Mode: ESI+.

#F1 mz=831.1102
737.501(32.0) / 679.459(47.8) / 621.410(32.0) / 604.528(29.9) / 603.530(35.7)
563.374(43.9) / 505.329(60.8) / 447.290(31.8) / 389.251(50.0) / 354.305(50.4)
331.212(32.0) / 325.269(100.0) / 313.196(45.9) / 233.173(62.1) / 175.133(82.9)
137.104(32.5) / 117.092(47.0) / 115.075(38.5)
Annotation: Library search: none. No formula scored well. Eluted at 10.2 min.

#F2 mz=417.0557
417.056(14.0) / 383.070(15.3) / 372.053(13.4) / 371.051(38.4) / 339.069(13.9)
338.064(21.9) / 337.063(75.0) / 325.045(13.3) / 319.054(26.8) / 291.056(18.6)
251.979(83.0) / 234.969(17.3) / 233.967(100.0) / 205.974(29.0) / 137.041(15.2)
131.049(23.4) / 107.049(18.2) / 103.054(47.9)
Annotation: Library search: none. Formula candidates: C19H17N2O5S2+, score 0.15. Neutral losses: H2S to 383.070, CH2O2 to 371.051. Eluted at 5.2 min.

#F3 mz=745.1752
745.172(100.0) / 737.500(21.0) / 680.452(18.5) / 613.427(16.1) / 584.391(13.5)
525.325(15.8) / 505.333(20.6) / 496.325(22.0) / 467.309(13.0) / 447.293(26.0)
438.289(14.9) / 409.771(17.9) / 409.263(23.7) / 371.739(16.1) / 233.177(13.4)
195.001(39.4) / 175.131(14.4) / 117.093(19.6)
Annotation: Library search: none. No formula scored well. Fragments with one fitting formula: 117.093 C6H13O2+. Eluted at 13.9 min.

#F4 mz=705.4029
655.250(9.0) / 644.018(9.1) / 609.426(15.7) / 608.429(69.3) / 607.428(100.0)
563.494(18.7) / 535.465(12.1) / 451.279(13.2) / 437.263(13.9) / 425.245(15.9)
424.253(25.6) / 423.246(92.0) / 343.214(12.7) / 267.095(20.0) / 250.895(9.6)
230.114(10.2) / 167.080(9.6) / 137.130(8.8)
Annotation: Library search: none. No formula scored well. Neutral losses: H3PO4 to 607.428. Eluted at 6.8 min.

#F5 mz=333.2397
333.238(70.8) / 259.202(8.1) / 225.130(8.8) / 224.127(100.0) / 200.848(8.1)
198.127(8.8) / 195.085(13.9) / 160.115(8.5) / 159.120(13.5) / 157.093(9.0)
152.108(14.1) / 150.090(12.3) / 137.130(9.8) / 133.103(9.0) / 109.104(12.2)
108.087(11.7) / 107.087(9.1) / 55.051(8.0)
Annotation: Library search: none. Formula candidates: C16H33N2O5+, score 0.09. Fragments with one fitting formula: 107.087 C8H11+. Eluted at 8.1 min.

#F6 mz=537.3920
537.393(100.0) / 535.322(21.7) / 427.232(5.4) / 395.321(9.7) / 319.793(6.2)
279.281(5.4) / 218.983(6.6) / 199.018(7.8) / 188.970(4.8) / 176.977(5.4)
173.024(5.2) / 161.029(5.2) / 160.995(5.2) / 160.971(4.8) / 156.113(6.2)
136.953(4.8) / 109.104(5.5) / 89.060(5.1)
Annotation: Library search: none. No formula scored well. Fragments with one fitting formula: 89.060 C4H9O2+. Eluted at 11.4 min.

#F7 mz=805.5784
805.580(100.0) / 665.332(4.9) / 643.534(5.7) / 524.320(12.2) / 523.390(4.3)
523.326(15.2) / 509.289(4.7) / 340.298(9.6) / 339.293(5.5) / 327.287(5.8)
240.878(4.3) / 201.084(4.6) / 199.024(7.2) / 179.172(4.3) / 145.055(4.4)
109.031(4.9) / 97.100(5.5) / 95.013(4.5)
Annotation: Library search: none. No formula scored well. Fragments with one fitting formula: 97.100 C7H13+. Eluted at 11.5 min.

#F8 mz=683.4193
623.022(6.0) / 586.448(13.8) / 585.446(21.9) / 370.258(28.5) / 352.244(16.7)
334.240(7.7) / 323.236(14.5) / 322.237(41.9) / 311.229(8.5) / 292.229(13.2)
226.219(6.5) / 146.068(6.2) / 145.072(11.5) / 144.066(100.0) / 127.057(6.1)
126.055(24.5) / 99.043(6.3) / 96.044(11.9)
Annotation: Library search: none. No formula scored well. Neutral losses: H3PO4 to 585.446. Eluted at 6.8 min.

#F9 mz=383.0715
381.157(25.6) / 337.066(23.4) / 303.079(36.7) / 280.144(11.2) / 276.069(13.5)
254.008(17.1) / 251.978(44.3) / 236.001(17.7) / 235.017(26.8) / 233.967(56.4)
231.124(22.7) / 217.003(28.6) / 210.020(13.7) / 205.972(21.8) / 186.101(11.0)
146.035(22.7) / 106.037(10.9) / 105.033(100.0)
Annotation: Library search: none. Formula candidates: C16H19N2O5S2+, score 0.23. Neutral losses: CH2O2 to 337.066. Eluted at 5.2 min.

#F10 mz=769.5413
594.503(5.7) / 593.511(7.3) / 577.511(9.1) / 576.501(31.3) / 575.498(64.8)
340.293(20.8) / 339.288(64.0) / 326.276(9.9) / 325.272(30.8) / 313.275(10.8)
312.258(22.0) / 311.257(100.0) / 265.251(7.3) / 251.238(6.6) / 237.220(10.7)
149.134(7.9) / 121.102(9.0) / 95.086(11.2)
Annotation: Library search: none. No formula scored well. Fragments with one fitting formula: 149.134 C11H17+, 121.102 C9H13+. Eluted at 10.3 min.

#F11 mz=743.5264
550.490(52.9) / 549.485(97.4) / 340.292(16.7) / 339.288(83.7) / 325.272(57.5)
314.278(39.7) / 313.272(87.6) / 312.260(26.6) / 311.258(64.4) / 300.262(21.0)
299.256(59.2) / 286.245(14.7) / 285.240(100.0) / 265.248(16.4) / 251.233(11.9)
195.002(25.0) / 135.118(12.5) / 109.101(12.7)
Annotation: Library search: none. No formula scored well. Fragments with one fitting formula: 135.118 C10H15+. Eluted at 10.2 min.

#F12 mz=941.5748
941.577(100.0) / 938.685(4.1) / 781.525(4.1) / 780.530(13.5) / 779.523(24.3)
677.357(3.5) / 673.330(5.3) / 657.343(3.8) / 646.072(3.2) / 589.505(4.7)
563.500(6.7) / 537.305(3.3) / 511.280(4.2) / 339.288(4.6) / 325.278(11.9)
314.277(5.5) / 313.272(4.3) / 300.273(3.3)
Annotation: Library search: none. No formula scored well. Neutral losses: C6H10O5 to 779.523. Eluted at 10.5 min.

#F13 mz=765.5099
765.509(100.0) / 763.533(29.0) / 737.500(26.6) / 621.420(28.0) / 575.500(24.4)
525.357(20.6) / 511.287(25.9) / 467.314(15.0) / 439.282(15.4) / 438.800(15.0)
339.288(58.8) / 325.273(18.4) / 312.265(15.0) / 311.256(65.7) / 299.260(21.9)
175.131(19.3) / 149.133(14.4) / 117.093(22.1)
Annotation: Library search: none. No formula scored well. Fragments with one fitting formula: 149.133 C11H17+. Eluted at 10.6 min.

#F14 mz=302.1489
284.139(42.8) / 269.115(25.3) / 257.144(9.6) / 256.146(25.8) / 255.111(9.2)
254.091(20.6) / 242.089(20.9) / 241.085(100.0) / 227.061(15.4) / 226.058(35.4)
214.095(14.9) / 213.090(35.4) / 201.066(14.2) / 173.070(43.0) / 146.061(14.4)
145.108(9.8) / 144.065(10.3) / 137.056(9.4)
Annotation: Ion formula probably C16H20N3O3+. Confidence 0.57. Eluted at 5.0 min.
Structure candidates for C16H19N3O3 [M+H]+, most likely first: CCCCc1nc(Nc2ccc(C)cc2C(=O)O)c(C=O)[nH]1 19%; none of these 81%
Peak formulas, by exact mass: m/z 144.065 C6H10NO3+; m/z 146.061 C9H8NO+; m/z 173.070 C10H9N2O+; m/z 201.066 C11H9N2O2+; m/z 241.085 C15H13O3+; m/z 254.091 C14H12N3O2+; m/z 255.111 C15H15N2O2+; m/z 256.146 C15H18N3O+; m/z 284.139 C16H18N3O2+

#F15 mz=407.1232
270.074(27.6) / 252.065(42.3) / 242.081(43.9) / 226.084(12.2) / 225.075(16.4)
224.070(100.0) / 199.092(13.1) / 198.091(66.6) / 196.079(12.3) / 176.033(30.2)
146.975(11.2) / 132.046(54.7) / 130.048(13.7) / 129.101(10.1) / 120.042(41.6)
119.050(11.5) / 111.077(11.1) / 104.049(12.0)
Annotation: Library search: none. Formula candidates: C14H23N4O8S+, score 0.09. Eluted at 5.2 min.

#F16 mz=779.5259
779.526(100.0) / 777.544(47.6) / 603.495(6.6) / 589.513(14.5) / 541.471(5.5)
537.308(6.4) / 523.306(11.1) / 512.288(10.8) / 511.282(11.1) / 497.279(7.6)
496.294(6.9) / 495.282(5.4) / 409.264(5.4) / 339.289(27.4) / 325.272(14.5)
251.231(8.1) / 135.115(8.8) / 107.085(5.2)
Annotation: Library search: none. No formula scored well. Neutral losses: C6H8O6 to 603.495. Eluted at 10.9 min.

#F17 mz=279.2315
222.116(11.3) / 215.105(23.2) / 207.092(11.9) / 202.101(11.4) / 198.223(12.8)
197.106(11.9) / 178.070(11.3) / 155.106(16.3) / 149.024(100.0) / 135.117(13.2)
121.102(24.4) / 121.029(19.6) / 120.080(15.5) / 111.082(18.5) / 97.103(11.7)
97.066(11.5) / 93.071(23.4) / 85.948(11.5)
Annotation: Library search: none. No formula scored well. Fragments with one fitting formula: 135.117 C10H15+, 121.102 C9H13+, 111.082 C7H11O+, 97.103 C7H13+, 93.071 C7H9+. Eluted at 8.1 min.

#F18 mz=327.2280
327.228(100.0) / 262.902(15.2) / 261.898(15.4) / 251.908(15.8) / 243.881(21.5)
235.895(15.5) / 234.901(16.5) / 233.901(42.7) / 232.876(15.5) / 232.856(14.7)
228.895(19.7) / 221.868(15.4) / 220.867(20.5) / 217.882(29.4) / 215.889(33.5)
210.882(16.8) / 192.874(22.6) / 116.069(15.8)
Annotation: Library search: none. No formula scored well. Fragments with one fitting formula: 116.069 C5H10NO2+. Eluted at 11.6 min.

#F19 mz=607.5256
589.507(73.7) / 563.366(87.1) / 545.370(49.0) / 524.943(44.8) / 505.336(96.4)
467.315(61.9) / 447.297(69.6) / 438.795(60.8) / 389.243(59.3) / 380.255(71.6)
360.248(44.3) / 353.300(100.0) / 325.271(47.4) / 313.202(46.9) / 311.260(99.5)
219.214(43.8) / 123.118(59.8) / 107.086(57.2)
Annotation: Ion formula probably C38H71O5+. This scan alone may not settle the call. Much of the strong signal is not assigned to this ion. Eluted at 10.7 min.

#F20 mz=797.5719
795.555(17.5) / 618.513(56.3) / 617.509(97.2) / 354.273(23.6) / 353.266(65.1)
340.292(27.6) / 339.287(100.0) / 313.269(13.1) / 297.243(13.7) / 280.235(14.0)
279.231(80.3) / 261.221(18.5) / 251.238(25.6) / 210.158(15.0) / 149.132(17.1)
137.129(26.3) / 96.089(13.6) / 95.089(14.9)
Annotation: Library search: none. No formula scored well. Neutral losses: C6H12O6 to 617.509. Eluted at 10.0 min.

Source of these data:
Source given for the study: environmental samples
Acquired on: maXis
Preparation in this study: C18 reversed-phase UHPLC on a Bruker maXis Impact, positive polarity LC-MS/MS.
This injection: material: bacterial isolate; setting: cave
Dataset: Cave Bacteria Metabolic Profiling
Accession: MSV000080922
